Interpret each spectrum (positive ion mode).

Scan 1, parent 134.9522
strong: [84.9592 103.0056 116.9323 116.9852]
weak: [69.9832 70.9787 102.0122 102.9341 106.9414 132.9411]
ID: Reads as inorganic or metal-containing ion. RT = 9.3 min

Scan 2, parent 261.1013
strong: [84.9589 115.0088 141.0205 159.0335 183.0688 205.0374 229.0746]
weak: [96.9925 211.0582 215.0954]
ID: Probably not a sample metabolite as such: calcium adduct ion, CaC10H21O5+. RT = 9.6 min

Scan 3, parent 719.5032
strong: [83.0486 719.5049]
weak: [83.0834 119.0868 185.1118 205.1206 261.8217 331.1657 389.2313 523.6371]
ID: No annotation. RT = 9.4 min

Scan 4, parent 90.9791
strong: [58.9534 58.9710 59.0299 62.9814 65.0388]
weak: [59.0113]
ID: Reads as inorganic or metal-containing ion. RT = 9.7 min

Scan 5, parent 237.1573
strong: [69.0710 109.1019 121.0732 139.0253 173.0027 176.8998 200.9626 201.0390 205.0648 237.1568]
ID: Tentative composition C11H22N2NaO2+. This ion alone may not settle the call. RT = 9.5 min

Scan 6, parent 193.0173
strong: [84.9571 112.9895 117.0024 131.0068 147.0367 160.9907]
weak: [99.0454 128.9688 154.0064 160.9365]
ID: Losses from the precursor: CH4O to 160.9907. RT = 9.6 min

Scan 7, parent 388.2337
strong: [98.0960 [C6H12N+] 115.0383 [C5H7O3+] 116.1071 [C6H14NO+] 144.1033 [C7H14NO2+] 204.9760 223.0953 305.9359 388.2319 [C19H34NO7+ precursor]]
weak: [255.1230 [C13H19O5+ (C6H15NO2 lost)] 310.0235]
ID: Tentative composition C19H34NO7+. RT = 9.8 min

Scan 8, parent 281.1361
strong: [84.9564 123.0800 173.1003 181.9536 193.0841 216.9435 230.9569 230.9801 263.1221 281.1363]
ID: No confident match or formula. RT = 9.3 min

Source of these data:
Organism or sample type: Mus musculus
MS platform: 6545 Q-TOF LC/MS
Health: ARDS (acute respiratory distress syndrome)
Latitude and longitude as deposited: 40.00 N, 83.02 W
Treatment: IL-10 engineered extracellular vesicles
Material: bronchoalveolar lavage fluid
Extract: chloroform-methanol-water (1:3:1)
Dataset: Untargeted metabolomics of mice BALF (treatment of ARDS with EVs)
